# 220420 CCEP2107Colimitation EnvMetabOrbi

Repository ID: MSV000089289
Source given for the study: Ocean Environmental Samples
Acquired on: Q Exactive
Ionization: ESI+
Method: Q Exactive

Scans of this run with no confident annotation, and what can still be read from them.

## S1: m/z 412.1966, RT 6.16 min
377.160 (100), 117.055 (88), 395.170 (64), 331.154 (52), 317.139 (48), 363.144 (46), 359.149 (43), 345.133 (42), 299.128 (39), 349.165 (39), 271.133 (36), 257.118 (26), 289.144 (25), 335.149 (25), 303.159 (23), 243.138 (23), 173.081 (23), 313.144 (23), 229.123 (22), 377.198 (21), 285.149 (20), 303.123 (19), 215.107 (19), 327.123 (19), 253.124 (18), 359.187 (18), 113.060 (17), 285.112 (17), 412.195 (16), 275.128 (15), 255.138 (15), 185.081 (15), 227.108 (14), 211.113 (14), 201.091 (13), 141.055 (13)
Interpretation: C20H30NO8+; most likely C20H26O8 as [M+NH4]+. No structure assigned. A better scan would help confirm this. Confidence 0.89.
Peak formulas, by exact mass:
113.060 C6H9O2+
117.055 C5H9O3+
141.055 C7H9O3+
173.081 C8H13O4+
185.081 C9H13O4+
201.091 C13H13O2+
211.113 C15H15O+
215.107 C14H15O2+ loss of C6H15NO6
229.123 C15H17O2+ loss of C5H13NO6
243.138 C16H19O2+ loss of C4H11NO6
255.138 C17H19O2+ loss of C3H11NO6
271.133 C17H19O3+ loss of C3H11NO5
275.128 C16H19O4+ loss of C4H11NO4
285.112 C17H17O4+ loss of C3H13NO4
285.149 C18H21O3+ loss of C2H9NO5
289.144 C17H21O4+ loss of C3H9NO4
299.128 C18H19O4+ loss of C2H11NO4
303.123 C17H19O5+ loss of C3H11NO3
303.159 C18H23O4+ loss of C2H7NO4
313.144 C19H21O4+ loss of CH9NO4
317.139 C18H21O5+ loss of C2H9NO3
327.123 C19H19O5+ loss of CH11NO3
331.154 C19H23O5+ loss of CH7NO3
335.149 C18H23O6+ loss of C2H7NO2
345.133 C19H21O6+ loss of CH9NO2
349.165 C19H25O6+ loss of CH5NO2
359.149 C20H23O6+ loss of 2 H2O + NH3
363.144 C19H23O7+ loss of CH7NO
377.160 C20H25O7+ loss of H2O + NH3
395.170 C20H27O8+ loss of NH3
412.195 C20H30NO8+ precursor

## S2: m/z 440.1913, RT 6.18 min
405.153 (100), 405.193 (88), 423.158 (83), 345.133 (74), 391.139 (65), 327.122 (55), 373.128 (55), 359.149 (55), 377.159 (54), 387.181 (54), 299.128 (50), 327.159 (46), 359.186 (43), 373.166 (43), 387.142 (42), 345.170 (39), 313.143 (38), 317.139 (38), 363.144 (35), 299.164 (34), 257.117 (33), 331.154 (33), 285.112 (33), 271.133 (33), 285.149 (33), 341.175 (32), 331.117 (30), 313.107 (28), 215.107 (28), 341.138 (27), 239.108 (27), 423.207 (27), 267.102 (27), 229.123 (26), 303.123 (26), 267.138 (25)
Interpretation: C21H30NO9+; most likely C21H26O9 as [M+NH4]+. No structure assigned. Confidence 0.98.
Peak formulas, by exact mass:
215.107 C14H15O2+
229.123 C15H17O2+
257.117 C16H17O3+ loss of C5H13NO6
267.138 C18H19O2+ loss of C3H11NO7
271.133 C17H19O3+ loss of C4H11NO6
285.149 C18H21O3+ loss of C3H9NO6
299.128 C18H19O4+ loss of C3H11NO5
299.164 C19H23O3+ loss of C2H7NO6
303.123 C17H19O5+ loss of C4H11NO4
313.107 C18H17O5+ loss of C3H13NO4
313.143 C19H21O4+ loss of C2H9NO5
317.139 C18H21O5+ loss of C3H9NO4
327.122 C19H19O5+ loss of C2H11NO4
327.159 C20H23O4+ loss of CH7NO5
331.117 C18H19O6+ loss of C3H11NO3
331.154 C19H23O5+ loss of C2H7NO4
341.138 C20H21O5+ loss of CH9NO4
345.133 C19H21O6+ loss of C2H9NO3
345.170 C20H25O5+ loss of CH5NO4
359.149 C20H23O6+ loss of CH7NO3
363.144 C19H23O7+ loss of C2H7NO2
373.128 C20H21O7+ loss of CH9NO2
377.159 C20H25O7+ loss of CH5NO2
391.139 C20H23O8+ loss of CH7NO

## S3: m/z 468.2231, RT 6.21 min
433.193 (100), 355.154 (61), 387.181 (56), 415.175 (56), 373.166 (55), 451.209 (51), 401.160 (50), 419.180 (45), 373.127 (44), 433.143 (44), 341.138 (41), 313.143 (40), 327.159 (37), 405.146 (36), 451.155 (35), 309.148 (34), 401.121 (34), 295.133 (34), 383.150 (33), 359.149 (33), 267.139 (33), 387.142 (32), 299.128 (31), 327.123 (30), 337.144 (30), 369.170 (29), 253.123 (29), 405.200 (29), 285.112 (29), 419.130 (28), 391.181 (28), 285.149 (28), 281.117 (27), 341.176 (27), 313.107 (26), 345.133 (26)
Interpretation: The ion is C23H34NO9+. Confidence 0.99.
Peak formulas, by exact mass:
253.123 C17H17O2+
285.149 C18H21O3+ loss of C5H13NO6
309.148 C20H21O3+ loss of C3H13NO6
327.159 C20H23O4+ loss of C3H11NO5
337.144 C21H21O4+ loss of C2H13NO5
341.138 C20H21O5+ loss of C3H13NO4
341.176 C21H25O4+ loss of C2H9NO5
355.154 C21H23O5+ loss of C2H11NO4
359.149 C20H23O6+ loss of C3H11NO3
369.170 C22H25O5+ loss of CH9NO4
373.166 C21H25O6+ loss of C2H9NO3
383.150 C22H23O6+ loss of CH11NO3
387.181 C22H27O6+ loss of CH7NO3
401.160 C22H25O7+ loss of CH9NO2
405.200 C18H31NO9+•
415.175 C23H27O7+ loss of 2 H2O + NH3
